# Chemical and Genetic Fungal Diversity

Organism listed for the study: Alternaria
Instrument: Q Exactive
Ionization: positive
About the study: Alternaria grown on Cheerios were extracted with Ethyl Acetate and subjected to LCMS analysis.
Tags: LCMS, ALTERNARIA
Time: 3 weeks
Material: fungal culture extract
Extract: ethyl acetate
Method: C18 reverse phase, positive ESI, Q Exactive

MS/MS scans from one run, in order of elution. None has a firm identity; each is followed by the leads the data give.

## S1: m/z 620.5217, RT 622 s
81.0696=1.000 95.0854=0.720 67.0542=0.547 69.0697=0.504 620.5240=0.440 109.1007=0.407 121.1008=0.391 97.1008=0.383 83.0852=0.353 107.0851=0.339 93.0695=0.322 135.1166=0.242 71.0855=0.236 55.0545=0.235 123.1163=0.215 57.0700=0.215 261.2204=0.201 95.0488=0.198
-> Likely formula C38H66O5 ([M+NH4]+, ion C38H70NO5+).
Annotated peaks: 620.5240 precursor; 261.2204 C18H29O+; 135.1166 C10H15+; 123.1163 C9H15+; 121.1008 C9H13+; 109.1007 C8H13+; 107.0851 C8H11+; 97.1008 C7H13+; 95.0854 C7H11+; 95.0488 C6H7O+; 93.0695 C7H9+; 83.0852 C6H11+; 81.0696 C6H9+; 71.0855 C5H11+; 69.0697 C5H9+; 67.0542 C5H7+; 57.0700 C4H9+; 55.0545 C4H7+

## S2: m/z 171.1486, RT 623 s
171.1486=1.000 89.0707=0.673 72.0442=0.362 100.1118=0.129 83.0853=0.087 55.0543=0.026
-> Likely formula C9H18N2O ([M+H]+, ion C9H19N2O+).
Candidates for C9H18N2O [M+H]+, with the chance of each: 28% 3-Cyclohexyl-1,1-dimethylurea, CN(C)C(=O)NC1CCCCC1; 72% not listed
Annotated peaks: 171.1486 precursor; 100.1118 C6H14N+; 89.0707 C3H9N2O+; 83.0853 C6H11+; 72.0442 C3H6NO+

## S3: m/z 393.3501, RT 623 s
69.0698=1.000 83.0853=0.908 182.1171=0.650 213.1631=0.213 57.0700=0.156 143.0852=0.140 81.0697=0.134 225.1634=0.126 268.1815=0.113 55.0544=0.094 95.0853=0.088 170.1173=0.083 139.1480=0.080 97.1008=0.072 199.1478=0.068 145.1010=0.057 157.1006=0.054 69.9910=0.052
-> Ion formula probably C29H45+.
Annotated peaks: 225.1634 C17H21+; 213.1631 C16H21+; 199.1478 C15H19+; 157.1006 C12H13+; 145.1010 C11H13+; 143.0852 C11H11+; 139.1480 C10H19+; 97.1008 C7H13+; 95.0853 C7H11+; 83.0853 C6H11+; 81.0697 C6H9+; 69.0698 C5H9+; 57.0700 C4H9+; 55.0544 C4H7+

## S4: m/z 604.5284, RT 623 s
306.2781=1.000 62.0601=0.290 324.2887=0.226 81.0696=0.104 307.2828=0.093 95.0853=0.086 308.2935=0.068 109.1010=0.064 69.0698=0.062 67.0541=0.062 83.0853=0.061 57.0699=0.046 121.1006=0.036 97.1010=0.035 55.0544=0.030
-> Ion formula probably C38H70NO4+. This scan alone may not settle the call.
Annotated peaks: 324.2887 C20H38NO2+; 308.2935 C20H38NO+; 306.2781 C20H36NO+; 109.1010 C8H13+; 95.0853 C7H11+; 83.0853 C6H11+; 81.0696 C6H9+; 69.0698 C5H9+; 67.0541 C5H7+; 62.0601 C2H8NO+; 57.0699 C4H9+

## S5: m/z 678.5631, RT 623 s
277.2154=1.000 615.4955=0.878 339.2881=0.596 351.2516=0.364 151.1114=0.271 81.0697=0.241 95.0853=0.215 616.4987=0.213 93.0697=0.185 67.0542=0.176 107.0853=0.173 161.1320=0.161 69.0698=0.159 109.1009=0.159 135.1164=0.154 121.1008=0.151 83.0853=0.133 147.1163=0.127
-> Ion formula probably C41H76NO6+.
Annotated peaks: 615.4955 C39H67O5+; 351.2516 C21H35O4+; 339.2881 C21H39O3+; 277.2154 C18H29O2+; 161.1320 C12H17+; 151.1114 C10H15O+; 147.1163 C11H15+; 135.1164 C10H15+; 121.1008 C9H13+; 109.1009 C8H13+; 107.0853 C8H11+; 95.0853 C7H11+; 93.0697 C7H9+; 83.0853 C6H11+; 81.0697 C6H9+; 69.0698 C5H9+; 67.0542 C5H7+

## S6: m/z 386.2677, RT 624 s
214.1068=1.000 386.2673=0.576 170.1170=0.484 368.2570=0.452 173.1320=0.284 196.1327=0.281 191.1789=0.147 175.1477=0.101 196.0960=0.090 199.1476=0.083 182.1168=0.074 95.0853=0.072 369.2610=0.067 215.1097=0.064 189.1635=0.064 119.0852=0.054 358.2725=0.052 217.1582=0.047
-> Likely formula C24H35NO3 ([M+H]+, ion C24H36NO3+).
Annotated peaks: 386.2673 precursor; 368.2570 C24H34NO2+; 358.2725 C23H36NO2+; 217.1582 C15H21O+; 199.1476 C15H19+; 196.1327 C11H18NO2+; 196.0960 C10H14NO3+; 191.1789 C14H23+; 189.1635 C14H21+; 182.1168 C10H16NO2+; 175.1477 C13H19+; 173.1320 C13H17+; 170.1170 C9H16NO2+; 119.0852 C9H11+; 95.0853 C7H11+

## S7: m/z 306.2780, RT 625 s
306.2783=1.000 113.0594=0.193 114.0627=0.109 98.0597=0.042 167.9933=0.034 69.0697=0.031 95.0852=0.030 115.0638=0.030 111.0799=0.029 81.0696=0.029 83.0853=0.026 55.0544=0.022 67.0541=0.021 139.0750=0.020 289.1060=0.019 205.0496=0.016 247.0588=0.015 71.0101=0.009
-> Composition C20H36NO+; not identified further. Possibly formed in the source.

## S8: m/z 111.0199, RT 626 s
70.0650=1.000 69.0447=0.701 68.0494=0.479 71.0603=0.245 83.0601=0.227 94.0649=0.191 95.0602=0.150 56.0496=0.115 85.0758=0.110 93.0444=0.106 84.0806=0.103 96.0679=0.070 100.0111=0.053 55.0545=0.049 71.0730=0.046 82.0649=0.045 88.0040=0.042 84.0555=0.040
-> Unassigned.

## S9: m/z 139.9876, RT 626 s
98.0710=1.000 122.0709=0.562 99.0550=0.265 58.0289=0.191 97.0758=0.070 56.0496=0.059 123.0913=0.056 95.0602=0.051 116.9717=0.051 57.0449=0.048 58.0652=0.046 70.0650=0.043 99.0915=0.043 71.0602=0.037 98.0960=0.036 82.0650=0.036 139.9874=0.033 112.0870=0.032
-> Not annotated.

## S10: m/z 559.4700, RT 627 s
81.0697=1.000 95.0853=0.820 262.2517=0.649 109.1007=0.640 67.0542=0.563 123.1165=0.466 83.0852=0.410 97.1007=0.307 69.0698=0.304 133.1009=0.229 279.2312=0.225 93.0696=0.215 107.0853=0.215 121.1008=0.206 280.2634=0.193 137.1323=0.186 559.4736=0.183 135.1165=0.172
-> Ion formula probably C36H63O4+.
Annotated peaks: 559.4736 precursor; 279.2312 C18H31O2+; 137.1323 C10H17+; 135.1165 C10H15+; 133.1009 C10H13+; 123.1165 C9H15+; 121.1008 C9H13+; 109.1007 C8H13+; 107.0853 C8H11+; 97.1007 C7H13+; 95.0853 C7H11+; 93.0696 C7H9+; 83.0852 C6H11+; 81.0697 C6H9+; 69.0698 C5H9+; 67.0542 C5H7+

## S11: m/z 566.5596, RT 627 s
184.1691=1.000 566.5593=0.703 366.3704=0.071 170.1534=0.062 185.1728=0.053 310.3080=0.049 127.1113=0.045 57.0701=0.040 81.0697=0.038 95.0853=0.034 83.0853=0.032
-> Likely formula C35H71N3O2 ([M+H]+, ion C35H72N3O2+).
Candidates for C35H71N3O2 [M+H]+, with the chance of each: 14% CCCCCCCCCCCCCCCCCCCC(=O)NCCCCNCCCNC(=O)CCCCCCC (in silico); 86% not listed
Annotated peaks: 566.5593 precursor; 184.1691 C11H22NO+; 170.1534 C10H20NO+; 127.1113 C8H15O+; 57.0701 C4H9+

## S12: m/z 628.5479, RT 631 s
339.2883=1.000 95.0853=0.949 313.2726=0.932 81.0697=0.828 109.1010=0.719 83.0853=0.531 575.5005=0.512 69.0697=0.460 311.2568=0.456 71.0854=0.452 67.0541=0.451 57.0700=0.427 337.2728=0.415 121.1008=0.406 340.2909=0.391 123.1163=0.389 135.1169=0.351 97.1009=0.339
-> Likely formula C37H70O6 ([M+NH4]+, ion C37H74NO6+).
Annotated peaks: 575.5005 C37H67O4+; 339.2883 C21H39O3+; 337.2728 C21H37O3+; 313.2726 C19H37O3+; 311.2568 C19H35O3+; 135.1169 C10H15+; 123.1163 C9H15+; 121.1008 C9H13+; 109.1010 C8H13+; 97.1009 C7H13+; 95.0853 C7H11+; 83.0853 C6H11+; 81.0697 C6H9+; 71.0854 C5H11+; 69.0697 C5H9+; 67.0541 C5H7+; 57.0700 C4H9+

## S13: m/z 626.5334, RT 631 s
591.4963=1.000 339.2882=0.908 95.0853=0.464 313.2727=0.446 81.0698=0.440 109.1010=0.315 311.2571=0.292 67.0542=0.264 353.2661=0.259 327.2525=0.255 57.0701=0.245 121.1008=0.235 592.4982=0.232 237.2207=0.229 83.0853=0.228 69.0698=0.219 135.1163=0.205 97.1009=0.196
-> Ion formula probably C37H72NO6+.
Annotated peaks: 591.4963 C37H67O5+; 339.2882 C21H39O3+; 327.2525 C19H35O4+; 313.2727 C19H37O3+; 311.2571 C19H35O3+; 237.2207 C16H29O+; 135.1163 C10H15+; 121.1008 C9H13+; 109.1010 C8H13+; 97.1009 C7H13+; 95.0853 C7H11+; 83.0853 C6H11+; 81.0698 C6H9+; 69.0698 C5H9+; 67.0542 C5H7+; 57.0701 C4H9+

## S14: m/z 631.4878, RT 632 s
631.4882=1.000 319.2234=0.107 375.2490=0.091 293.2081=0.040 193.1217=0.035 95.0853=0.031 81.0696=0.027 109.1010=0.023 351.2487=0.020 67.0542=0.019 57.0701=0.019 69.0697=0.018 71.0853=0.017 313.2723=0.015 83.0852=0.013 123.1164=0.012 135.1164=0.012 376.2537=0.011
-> Ion formula probably C37H68NaO6+.
Annotated peaks: 631.4882 precursor; 375.2490 C21H36NaO4+; 351.2487 C19H36NaO4+; 319.2234 C18H32NaO3+; 313.2723 C19H37O3+; 293.2081 C16H30NaO3+; 193.1217 C12H17O2+; 135.1164 C10H15+; 123.1164 C9H15+; 109.1010 C8H13+; 95.0853 C7H11+; 83.0852 C6H11+; 81.0696 C6H9+; 71.0853 C5H11+; 69.0697 C5H9+; 67.0542 C5H7+; 57.0701 C4H9+

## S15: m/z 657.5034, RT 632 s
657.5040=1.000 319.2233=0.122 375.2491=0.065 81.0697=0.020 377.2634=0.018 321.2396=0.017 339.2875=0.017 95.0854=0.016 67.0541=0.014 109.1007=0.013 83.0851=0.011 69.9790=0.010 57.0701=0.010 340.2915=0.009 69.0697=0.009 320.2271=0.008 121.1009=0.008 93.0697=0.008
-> Ion formula probably C39H70NaO6+.
Annotated peaks: 657.5040 precursor; 375.2491 C21H36NaO4+; 339.2875 C21H39O3+; 321.2396 C18H34NaO3+; 319.2233 C18H32NaO3+; 121.1009 C9H13+; 109.1007 C8H13+; 95.0854 C7H11+; 93.0697 C7H9+; 83.0851 C6H11+; 81.0697 C6H9+; 69.0697 C5H9+; 67.0541 C5H7+; 57.0701 C4H9+

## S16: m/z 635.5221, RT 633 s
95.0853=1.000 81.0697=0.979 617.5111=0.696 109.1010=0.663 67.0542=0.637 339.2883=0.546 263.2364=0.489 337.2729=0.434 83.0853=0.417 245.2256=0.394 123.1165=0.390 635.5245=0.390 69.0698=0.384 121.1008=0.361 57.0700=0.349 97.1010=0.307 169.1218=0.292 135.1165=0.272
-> Ion formula probably C39H71O6+.
Annotated peaks: 635.5245 precursor; 617.5111 C39H69O5+; 339.2883 C21H39O3+; 337.2729 C21H37O3+; 263.2364 C18H31O+; 245.2256 C18H29+; 169.1218 C10H17O2+; 135.1165 C10H15+; 123.1165 C9H15+; 121.1008 C9H13+; 109.1010 C8H13+; 97.1010 C7H13+; 95.0853 C7H11+; 83.0853 C6H11+; 81.0697 C6H9+; 69.0698 C5H9+; 67.0542 C5H7+; 57.0700 C4H9+

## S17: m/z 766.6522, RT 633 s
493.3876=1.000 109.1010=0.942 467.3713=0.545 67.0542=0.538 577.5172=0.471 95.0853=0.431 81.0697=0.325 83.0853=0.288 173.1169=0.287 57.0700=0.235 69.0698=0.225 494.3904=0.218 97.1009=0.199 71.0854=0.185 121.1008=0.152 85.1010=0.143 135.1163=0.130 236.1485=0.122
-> Ion formula probably C46H88NO7+.
Annotated peaks: 577.5172 C37H69O4+; 493.3876 C30H53O5+; 467.3713 C28H51O5+; 236.1485 C10H22NO5+; 173.1169 C9H17O3+; 135.1163 C10H15+; 121.1008 C9H13+; 109.1010 C8H13+; 97.1009 C7H13+; 95.0853 C7H11+; 85.1010 C6H13+; 83.0853 C6H11+; 81.0697 C6H9+; 71.0854 C5H11+; 69.0698 C5H9+; 67.0542 C5H7+; 57.0700 C4H9+

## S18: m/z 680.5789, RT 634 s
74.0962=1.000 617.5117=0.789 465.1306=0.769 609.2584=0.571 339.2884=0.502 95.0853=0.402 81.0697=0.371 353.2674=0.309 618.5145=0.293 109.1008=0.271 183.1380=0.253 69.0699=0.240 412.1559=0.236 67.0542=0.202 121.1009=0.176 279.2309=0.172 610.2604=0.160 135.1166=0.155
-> Composition C41H78NO6+; not identified further. Likely class: Glycerolipids. This scan alone may not settle the call.
Annotated peaks: 617.5117 C39H69O5+; 353.2674 C21H37O4+; 339.2884 C21H39O3+; 279.2309 C18H31O2+; 183.1380 C11H19O2+; 135.1166 C10H15+; 121.1009 C9H13+; 109.1008 C8H13+; 95.0853 C7H11+; 81.0697 C6H9+; 69.0699 C5H9+; 67.0542 C5H7+

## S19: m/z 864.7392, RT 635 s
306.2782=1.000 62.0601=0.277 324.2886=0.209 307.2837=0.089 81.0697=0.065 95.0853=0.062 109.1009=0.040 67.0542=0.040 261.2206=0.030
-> Small ions: 95.0853 C7H11+, 81.0697 C6H9+, 62.0601 C2H8NO+.

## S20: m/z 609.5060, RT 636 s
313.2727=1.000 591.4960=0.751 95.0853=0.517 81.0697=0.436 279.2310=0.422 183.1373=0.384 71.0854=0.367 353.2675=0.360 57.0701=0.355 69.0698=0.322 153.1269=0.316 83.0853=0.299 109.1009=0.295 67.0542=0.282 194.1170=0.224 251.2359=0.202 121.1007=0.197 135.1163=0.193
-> Likely formula C37H68O6 ([M+H]+, ion C37H69O6+).
Annotated peaks: 591.4960 C37H67O5+; 353.2675 C21H37O4+; 313.2727 C19H37O3+; 279.2310 C18H31O2+; 251.2359 C17H31O+; 183.1373 C11H19O2+; 153.1269 C10H17O+; 135.1163 C10H15+; 121.1007 C9H13+; 109.1009 C8H13+; 95.0853 C7H11+; 83.0853 C6H11+; 81.0697 C6H9+; 71.0854 C5H11+; 69.0698 C5H9+; 67.0542 C5H7+; 57.0701 C4H9+

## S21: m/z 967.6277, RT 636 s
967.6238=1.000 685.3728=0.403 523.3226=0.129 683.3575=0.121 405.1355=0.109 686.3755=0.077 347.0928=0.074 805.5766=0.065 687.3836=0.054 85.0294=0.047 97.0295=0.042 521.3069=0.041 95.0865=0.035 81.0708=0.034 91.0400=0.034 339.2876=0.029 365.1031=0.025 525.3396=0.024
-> Losses from the precursor: C6H10O5 to 805.5766.

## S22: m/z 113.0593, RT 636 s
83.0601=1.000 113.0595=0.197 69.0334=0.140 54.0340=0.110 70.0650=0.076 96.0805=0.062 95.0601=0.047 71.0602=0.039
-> Composition C6H9O2+; not identified further. Possibly formed in the source. Some main peaks are unassigned, so the spectrum may be mixed.

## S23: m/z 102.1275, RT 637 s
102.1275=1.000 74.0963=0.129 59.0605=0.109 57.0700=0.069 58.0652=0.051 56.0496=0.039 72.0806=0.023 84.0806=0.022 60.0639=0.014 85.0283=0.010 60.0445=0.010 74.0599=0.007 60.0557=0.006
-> [M+H]+ of C6H15N; best candidate, uncertain: Triethylamine, CCN(CC)CC.
Candidates for C6H15N [M+H]+, with the chance of each: 61% Triethylamine, CCN(CC)CC; 4% N,N-dimethylbutylamine, CCCCN(C)C; 3% hexylamine, CCCCCCN; 32% not listed
Annotated peaks: 102.1275 precursor; 74.0963 C4H12N+; 72.0806 C4H10N+; 58.0652 C3H8N+; 57.0700 C4H9+

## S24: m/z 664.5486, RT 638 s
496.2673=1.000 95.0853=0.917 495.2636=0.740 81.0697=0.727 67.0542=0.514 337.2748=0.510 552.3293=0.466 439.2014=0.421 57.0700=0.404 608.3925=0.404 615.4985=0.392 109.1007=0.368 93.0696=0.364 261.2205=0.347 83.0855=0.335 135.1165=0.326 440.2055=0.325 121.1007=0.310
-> Composition C40H74NO6+; not identified further.
Annotated peaks: 615.4985 C39H67O5+; 337.2748 C24H35N+•; 261.2205 C18H29O+; 135.1165 C10H15+; 121.1007 C9H13+; 109.1007 C8H13+; 95.0853 C7H11+; 93.0696 C7H9+; 83.0855 C6H11+; 81.0697 C6H9+; 67.0542 C5H7+; 57.0700 C4H9+

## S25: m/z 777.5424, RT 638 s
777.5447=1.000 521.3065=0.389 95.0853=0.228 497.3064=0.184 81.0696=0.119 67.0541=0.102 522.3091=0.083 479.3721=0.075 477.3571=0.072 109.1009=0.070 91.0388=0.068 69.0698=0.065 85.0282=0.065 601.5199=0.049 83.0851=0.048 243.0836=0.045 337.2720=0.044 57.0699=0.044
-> Small ions: 109.1009 C8H13+, 95.0853 C7H11+, 91.0388 C3H7O3+, 85.0282 C4H5O2+, 83.0851 C6H11+, 81.0696 C6H9+, 69.0698 C5H9+, 67.0541 C5H7+, 57.0699 C4H9+.
